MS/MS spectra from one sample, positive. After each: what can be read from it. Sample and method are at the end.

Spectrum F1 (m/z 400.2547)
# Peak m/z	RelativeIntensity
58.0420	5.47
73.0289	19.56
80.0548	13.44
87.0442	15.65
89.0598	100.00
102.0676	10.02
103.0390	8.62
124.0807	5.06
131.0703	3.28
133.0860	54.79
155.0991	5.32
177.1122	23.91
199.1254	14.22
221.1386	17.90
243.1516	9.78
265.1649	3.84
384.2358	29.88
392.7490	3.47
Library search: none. Candidate ion formulas, none certain: C17H38NO9+ (score 0.17, explains 77%). Low-mass fragments fit 103.0390 C4H7O3+, 89.0598 C4H9O2+, 87.0442 C4H7O2+, 73.0289 C3H5O2+. Often a marker: 89.0598 (polyethylene glycol unit); isomers are possible. The spectrum may be mixed. RT 7.9 min. CE 30.

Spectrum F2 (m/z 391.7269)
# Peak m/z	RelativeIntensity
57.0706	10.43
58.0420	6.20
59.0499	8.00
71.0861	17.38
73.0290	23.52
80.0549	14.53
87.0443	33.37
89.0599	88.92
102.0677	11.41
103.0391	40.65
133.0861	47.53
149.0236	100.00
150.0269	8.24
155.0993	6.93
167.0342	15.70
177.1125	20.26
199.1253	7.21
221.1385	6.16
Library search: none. Formula: undetermined. Low-mass fragments fit 103.0391 C4H7O3+, 89.0599 C4H9O2+, 87.0443 C4H7O2+, 73.0290 C3H5O2+, 71.0861 C5H11+, 59.0499 C3H7O+, 57.0706 C4H9+. Often a marker: 89.0599 (polyethylene glycol unit); isomers are possible. The spectrum may be mixed. RT 8.0 min. CE 30.

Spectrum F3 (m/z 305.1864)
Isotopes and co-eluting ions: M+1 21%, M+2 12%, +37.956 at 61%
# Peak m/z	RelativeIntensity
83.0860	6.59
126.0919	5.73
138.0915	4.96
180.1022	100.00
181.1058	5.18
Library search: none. Candidate ion formulas, none certain: C17H25N2O3+ (score 0.81, explains 85%). Top candidate: [M+H]+ of C17H24N2O3. Under C17H25N2O3+: assigned ions: 180.1022 C10H14NO2+, 138.0915 C8H12NO+, 126.0919 C7H12NO+, 83.0860 C6H11+. RT 7.9 min. CE 30.

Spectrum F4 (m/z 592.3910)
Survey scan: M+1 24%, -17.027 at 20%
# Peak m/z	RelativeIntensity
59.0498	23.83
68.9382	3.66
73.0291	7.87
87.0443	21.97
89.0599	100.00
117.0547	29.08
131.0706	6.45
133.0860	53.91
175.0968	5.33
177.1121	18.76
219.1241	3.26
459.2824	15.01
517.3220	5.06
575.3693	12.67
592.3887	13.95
[M+NH4]+ of C26H54O13; a weak lead is OCCOCCOCCOCCOCCOCCCCOCCOCCOCCOCCOCCOCCO or something close to it. RT 8.1 min. CE 30.
Annotated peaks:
  59.0498: C3H7O+
  73.0291: C3H5O2+
  87.0443: C4H7O2+
  89.0599: C4H9O2+
  117.0547: C5H9O3+
  131.0706: C6H11O3+
  175.0968: C8H15O4+
  177.1121: C8H17O4+
  459.2824: C23H41NO8+•
  517.3220: C23H49O12+ (C3H9NO lost)
  592.3887: precursor

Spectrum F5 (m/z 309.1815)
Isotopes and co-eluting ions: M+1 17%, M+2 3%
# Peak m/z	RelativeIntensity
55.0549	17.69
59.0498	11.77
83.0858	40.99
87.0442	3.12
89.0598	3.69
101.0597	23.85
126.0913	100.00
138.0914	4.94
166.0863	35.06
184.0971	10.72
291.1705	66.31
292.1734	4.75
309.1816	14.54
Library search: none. Candidate ion formulas, none certain: C16H25N2O4+ (score 0.67, explains 88%). Top candidate: [M+H]+ of C16H24N2O4. Under C16H25N2O4+: main product ions: 291.1705 C16H23N2O3+, 184.0971 C9H14NO3+, 166.0863 C9H12NO2+, 138.0914 C8H12NO+, 126.0913 C7H12NO+, 101.0597 C5H9O2+, 83.0858 C6H11+, 59.0498 C3H7O+, 55.0549 C4H7+. Neutral losses: H2O to 291.1705. RT 8.0 min. CE 30.

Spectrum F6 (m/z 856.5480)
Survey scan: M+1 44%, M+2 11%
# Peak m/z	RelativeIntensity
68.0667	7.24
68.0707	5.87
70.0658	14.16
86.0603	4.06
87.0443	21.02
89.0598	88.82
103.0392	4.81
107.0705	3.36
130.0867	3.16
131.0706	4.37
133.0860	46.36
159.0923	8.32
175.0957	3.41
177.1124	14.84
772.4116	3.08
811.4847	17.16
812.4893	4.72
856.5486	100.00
Ion formula probably C38H82NO19+. RT 8.1 min. CE 30.
Chance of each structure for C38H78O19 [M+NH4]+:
  OCCOCCOCCOCCOCCOCCOCCOCCOCCCCOCCOCCOCCOCCOCCOCCOCCOCCOCCO, p=8%
  CCOCCOCCOCCOCCOCCOCCOCCOCCOCCOCCOCCOCCOCCOCCOCCOCCOCCOCCO (in silico), p=5%
  none of these, p=87%
Annotated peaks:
  87.0443: C4H7O2+
  89.0598: C4H9O2+
  103.0392: C4H7O3+
  131.0706: C6H11O3+
  177.1124: C8H17O4+
  856.5486: precursor

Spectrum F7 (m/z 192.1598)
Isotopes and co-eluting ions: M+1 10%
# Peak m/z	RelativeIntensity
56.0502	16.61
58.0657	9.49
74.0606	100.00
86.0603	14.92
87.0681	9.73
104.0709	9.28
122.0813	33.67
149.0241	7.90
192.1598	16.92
Ion formula probably C9H22NO3+. RT 7.9 min. CE 30.
Annotated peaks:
  56.0502: C3H6N+
  58.0657: C3H8N+
  74.0606: C3H8NO+
  86.0603: C4H8NO+
  104.0709: C4H10NO2+ (C5H12O lost)
  122.0813: C4H12NO3+ (C5H10 lost)
  192.1598: precursor

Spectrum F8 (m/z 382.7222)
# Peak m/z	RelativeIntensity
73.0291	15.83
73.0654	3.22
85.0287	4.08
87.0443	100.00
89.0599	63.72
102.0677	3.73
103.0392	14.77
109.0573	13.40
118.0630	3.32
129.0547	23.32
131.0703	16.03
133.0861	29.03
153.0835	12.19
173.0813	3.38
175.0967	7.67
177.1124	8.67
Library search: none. Formula: undetermined. Low-mass fragments fit 131.0703 C6H11O3+, 129.0547 C6H9O3+, 103.0392 C4H7O3+, 89.0599 C4H9O2+, 87.0443 C4H7O2+, 73.0291 C3H5O2+. Often a marker: 89.0599 (polyethylene glycol unit); isomers are possible. The spectrum may be mixed. RT 8.0 min. CE 30.

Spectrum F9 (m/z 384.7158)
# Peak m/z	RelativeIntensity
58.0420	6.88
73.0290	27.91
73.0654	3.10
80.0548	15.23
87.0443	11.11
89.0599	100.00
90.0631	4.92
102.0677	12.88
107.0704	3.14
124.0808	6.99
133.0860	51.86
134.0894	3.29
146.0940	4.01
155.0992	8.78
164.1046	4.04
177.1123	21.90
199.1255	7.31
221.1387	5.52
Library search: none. Formula: undetermined. Low-mass fragments fit 89.0599 C4H9O2+, 87.0443 C4H7O2+, 73.0290 C3H5O2+. Often a marker: 89.0599 (polyethylene glycol unit); isomers are possible. The spectrum may be mixed. RT 7.9 min. CE 30.

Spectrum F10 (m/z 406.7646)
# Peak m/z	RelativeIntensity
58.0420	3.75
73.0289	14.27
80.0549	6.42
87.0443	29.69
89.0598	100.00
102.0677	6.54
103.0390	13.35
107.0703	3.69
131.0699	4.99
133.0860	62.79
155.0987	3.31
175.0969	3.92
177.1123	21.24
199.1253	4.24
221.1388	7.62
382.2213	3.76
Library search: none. Formula: undetermined. Low-mass fragments fit 103.0390 C4H7O3+, 89.0598 C4H9O2+, 87.0443 C4H7O2+, 73.0289 C3H5O2+. Often a marker: 89.0598 (polyethylene glycol unit); isomers are possible. The spectrum may be mixed. RT 8.0 min. CE 30.

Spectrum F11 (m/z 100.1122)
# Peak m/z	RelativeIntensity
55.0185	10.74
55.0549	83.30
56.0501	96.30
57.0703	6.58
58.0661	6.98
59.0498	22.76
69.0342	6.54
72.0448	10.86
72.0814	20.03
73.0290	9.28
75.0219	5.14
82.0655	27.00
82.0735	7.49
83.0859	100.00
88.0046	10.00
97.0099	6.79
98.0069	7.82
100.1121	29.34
Ion formula probably C6H14N+. This spectrum alone may not be enough to confirm it. The spectrum may be mixed. RT 7.8 min. CE 30.
Chance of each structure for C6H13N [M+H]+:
  Cyclohexylamine, NC1CCCCC1, p=42%
  none of these, p=58%
Annotated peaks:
  55.0549: C4H7+ (C2H7N lost)
  56.0501: C3H6N+ (C3H8 lost)
  57.0703: C4H9+ (C2H5N lost)
  72.0814: C4H10N+ (C2H4 lost)
  83.0859: C6H11+ (NH3 lost)
  100.1121: precursor

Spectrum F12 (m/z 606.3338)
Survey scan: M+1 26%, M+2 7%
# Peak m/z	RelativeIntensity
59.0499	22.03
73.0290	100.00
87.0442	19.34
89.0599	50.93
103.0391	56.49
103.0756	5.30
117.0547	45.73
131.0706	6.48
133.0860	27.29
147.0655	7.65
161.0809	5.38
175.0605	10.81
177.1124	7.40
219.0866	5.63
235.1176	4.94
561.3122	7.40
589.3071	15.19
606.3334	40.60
Ion C25H52NO15+, likely [M+NH4]+ of C25H48O15; structure open. RT 8.0 min. CE 30.
Chance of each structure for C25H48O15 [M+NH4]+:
  O=COCCOCCOCCOCCOCCOCCOCCOCCOCCOCCOCCOCC(=O)O (in silico), p=15%
  COC(=O)COCCOCCOCCOCCOCCOCCOCCOCCOCCOCCOCC(=O)O, p=7%
  none of these, p=78%
Annotated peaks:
  59.0499: C3H7O+
  73.0290: C3H5O2+
  87.0442: C4H7O2+
  89.0599: C4H9O2+
  103.0391: C4H7O3+
  103.0756: C5H11O2+
  117.0547: C5H9O3+
  131.0706: C6H11O3+
  147.0655: C6H11O4+
  161.0809: C7H13O4+
  175.0605: C7H11O5+
  177.1124: C8H17O4+
  219.0866: C9H15O6+
  235.1176: C10H19O6+
  561.3122: C24H49O14+ (CH3NO lost)
  589.3071: C25H49O15+ (NH3 lost)
  606.3334: precursor

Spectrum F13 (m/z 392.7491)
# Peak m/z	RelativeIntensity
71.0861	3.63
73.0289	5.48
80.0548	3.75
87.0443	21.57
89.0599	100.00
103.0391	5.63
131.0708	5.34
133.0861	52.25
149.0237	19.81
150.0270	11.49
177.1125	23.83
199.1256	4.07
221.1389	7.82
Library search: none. Formula: undetermined. Low-mass fragments fit 131.0708 C6H11O3+, 103.0391 C4H7O3+, 89.0599 C4H9O2+, 87.0443 C4H7O2+, 73.0289 C3H5O2+. Often a marker: 89.0599 (polyethylene glycol unit); isomers are possible. The spectrum may be mixed. RT 7.8 min. CE 30.

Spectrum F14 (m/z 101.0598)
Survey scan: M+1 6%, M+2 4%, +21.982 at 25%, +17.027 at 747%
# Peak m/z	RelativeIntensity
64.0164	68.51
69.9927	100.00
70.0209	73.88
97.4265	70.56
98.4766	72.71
Ion formula probably C5H9O2+. Much of the strong signal is not assigned to this ion. RT 7.8 min. CE 30.

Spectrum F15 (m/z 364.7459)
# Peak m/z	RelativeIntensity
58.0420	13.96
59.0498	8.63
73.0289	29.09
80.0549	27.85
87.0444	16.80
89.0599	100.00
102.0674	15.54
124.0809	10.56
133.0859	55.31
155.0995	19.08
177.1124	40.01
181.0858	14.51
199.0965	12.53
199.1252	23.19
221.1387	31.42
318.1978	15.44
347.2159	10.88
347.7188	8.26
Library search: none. Formula: undetermined. Low-mass fragments fit 89.0599 C4H9O2+, 87.0444 C4H7O2+, 73.0289 C3H5O2+, 59.0498 C3H7O+. Often a marker: 89.0599 (polyethylene glycol unit); isomers are possible. The spectrum may be mixed. RT 8.1 min. CE 30.

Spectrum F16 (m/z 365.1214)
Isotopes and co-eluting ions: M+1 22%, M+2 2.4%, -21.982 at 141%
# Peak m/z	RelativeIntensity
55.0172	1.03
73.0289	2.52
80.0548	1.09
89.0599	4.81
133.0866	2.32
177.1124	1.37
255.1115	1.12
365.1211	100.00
Ion formula probably C16H22NaO8+. This scan alone may not settle the call. RT 8.0 min. CE 30.
Annotated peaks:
  55.0172: C3H3O+
  73.0289: C3H5O2+
  89.0599: C4H9O2+
  177.1124: C8H17O4+
  365.1211: precursor

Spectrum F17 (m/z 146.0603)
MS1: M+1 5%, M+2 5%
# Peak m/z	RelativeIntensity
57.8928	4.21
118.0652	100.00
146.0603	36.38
Composition C9H8NO+; not identified further. This scan alone may not settle the call. RT 7.9 min. CE 30.
Annotated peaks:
  118.0652: C8H8N+ (CO lost)
  146.0603: precursor

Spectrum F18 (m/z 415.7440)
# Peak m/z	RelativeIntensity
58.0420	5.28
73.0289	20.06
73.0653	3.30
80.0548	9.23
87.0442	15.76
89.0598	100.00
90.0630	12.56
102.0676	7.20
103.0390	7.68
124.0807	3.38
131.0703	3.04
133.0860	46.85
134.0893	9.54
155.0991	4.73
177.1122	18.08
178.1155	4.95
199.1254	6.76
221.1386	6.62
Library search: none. Formula: undetermined. Low-mass fragments fit 103.0390 C4H7O3+, 89.0598 C4H9O2+, 87.0442 C4H7O2+, 73.0289 C3H5O2+. Often a marker: 89.0598 (polyethylene glycol unit); isomers are possible. The spectrum may be mixed. RT 8.1 min. CE 30.

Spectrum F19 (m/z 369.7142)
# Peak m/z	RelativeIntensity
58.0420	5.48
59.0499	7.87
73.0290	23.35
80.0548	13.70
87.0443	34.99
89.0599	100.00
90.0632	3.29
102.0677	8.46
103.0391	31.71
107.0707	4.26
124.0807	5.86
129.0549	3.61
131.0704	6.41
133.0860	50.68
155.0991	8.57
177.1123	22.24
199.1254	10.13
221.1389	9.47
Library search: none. Formula: undetermined. Low-mass fragments fit 131.0704 C6H11O3+, 103.0391 C4H7O3+, 89.0599 C4H9O2+, 87.0443 C4H7O2+, 73.0290 C3H5O2+, 59.0499 C3H7O+. Often a marker: 89.0599 (polyethylene glycol unit); isomers are possible. The spectrum may be mixed. RT 7.8 min. CE 30.

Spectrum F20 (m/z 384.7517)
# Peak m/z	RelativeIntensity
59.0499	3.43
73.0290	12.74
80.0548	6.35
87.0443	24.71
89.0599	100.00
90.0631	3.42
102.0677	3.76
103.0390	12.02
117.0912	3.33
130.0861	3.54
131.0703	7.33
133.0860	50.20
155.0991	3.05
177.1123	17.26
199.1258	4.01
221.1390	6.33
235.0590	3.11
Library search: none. Formula: undetermined. Low-mass fragments fit 131.0703 C6H11O3+, 103.0390 C4H7O3+, 89.0599 C4H9O2+, 87.0443 C4H7O2+, 73.0290 C3H5O2+. Often a marker: 89.0599 (polyethylene glycol unit); isomers are possible. The spectrum may be mixed. RT 7.8 min. CE 30.

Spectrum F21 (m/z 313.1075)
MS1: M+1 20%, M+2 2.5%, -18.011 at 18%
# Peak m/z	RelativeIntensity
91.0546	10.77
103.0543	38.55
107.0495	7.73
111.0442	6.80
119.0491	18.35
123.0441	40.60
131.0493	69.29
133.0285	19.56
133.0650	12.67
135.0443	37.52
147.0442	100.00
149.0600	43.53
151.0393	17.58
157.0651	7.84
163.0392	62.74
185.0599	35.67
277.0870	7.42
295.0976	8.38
Ion C18H17O5+, likely [M+H]+ of C18H16O5; structure open. RT 8.1 min. CE 30.
Annotated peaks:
  91.0546: C7H7+
  103.0543: C8H7+
  107.0495: C7H7O+
  111.0442: C6H7O2+
  119.0491: C8H7O+
  123.0441: C7H7O2+
  131.0493: C9H7O+
  133.0285: C8H5O2+
  133.0650: C9H9O+
  135.0443: C8H7O2+
  147.0442: C9H7O2+
  149.0600: C9H9O2+
  151.0393: C8H7O3+
  157.0651: C11H9O+
  163.0392: C9H7O3+
  185.0599: C12H9O2+
  277.0870: C18H13O3+ (2 H2O lost)
  295.0976: C18H15O4+ (H2O lost)

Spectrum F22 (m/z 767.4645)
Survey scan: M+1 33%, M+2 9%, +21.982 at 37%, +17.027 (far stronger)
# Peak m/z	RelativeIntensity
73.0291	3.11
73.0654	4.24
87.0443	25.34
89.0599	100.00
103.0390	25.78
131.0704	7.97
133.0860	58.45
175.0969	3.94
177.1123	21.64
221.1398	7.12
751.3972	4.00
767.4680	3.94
Likely HO-PEG17-OH, OCCOCCOCCOCCOCCOCCOCCOCCOCCOCCOCCOCCOCCOCCOCCOCCOCCO (C34H70O18, [M+H]+). Class: Organooxygen compounds. RT 8.0 min. CE 30.
Chance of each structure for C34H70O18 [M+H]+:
  HO-PEG17-OH, OCCOCCOCCOCCOCCOCCOCCOCCOCCOCCOCCOCCOCCOCCOCCOCCOCCO, p=79%
  none of these, p=21%
Annotated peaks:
  73.0654: C4H9O+
  87.0443: C4H7O2+
  89.0599: C4H9O2+
  103.0390: C4H7O3+
  131.0704: C6H11O3+
  177.1123: C8H17O4+
  767.4680: precursor

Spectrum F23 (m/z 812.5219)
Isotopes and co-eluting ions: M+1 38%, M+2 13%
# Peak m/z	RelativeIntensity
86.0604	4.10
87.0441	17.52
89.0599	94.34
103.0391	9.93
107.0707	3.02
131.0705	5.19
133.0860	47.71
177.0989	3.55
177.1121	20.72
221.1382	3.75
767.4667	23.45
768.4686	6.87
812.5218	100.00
Ion C36H78NO18+, likely [M+NH4]+ of C36H74O18; structure open. Class: Organooxygen compounds. RT 8.0 min. CE 30.
Chance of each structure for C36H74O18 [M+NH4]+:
  CCC(COCCOCCOCCOCCOCCO)(COCCOCCOCCOCCOCCO)COCCOCCOCCOCCOCCO, p=30%
  CCC(COCCOCCOCCOCCO)(COCCOCCOCCOCCO)COCCOCCOCCOCCOCCOCCOCCO (in silico), p=5%
  CCC(CO)(COCCOCCOCCOCCOCCOCCOCCO)COCCOCCOCCOCCOCCOCCOCCOCCO (in silico), p=4%
  none of these, p=61%
Annotated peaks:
  87.0441: C4H7O2+
  89.0599: C4H9O2+
  103.0391: C4H7O3+
  131.0705: C6H11O3+
  177.1121: C8H17O4+
  767.4667: C34H71O18+ (C2H7N lost)
  812.5218: precursor

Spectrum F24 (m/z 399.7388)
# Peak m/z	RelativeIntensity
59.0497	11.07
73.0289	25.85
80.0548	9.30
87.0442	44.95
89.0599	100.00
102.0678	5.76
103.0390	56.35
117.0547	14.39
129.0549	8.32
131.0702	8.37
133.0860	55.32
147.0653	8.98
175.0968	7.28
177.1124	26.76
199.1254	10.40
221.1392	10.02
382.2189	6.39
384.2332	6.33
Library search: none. Formula: undetermined. Low-mass fragments fit 147.0653 C6H11O4+, 131.0702 C6H11O3+, 129.0549 C6H9O3+, 117.0547 C5H9O3+, 103.0390 C4H7O3+, 89.0599 C4H9O2+, 87.0442 C4H7O2+, 73.0289 C3H5O2+, 59.0497 C3H7O+. Often a marker: 89.0599 (polyethylene glycol unit); isomers are possible. The spectrum may be mixed. RT 7.9 min. CE 30.

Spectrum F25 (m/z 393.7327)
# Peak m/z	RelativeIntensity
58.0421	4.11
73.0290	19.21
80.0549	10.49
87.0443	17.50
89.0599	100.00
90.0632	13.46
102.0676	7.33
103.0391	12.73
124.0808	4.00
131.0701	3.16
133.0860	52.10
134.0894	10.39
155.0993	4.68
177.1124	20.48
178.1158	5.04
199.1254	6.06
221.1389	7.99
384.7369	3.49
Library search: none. Formula: undetermined. Low-mass fragments fit 103.0391 C4H7O3+, 89.0599 C4H9O2+, 87.0443 C4H7O2+, 73.0290 C3H5O2+. Often a marker: 89.0599 (polyethylene glycol unit); isomers are possible. The spectrum may be mixed. RT 8.0 min. CE 30.

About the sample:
Mass spectrometer: Thermo Scientific Q Exactive Plus
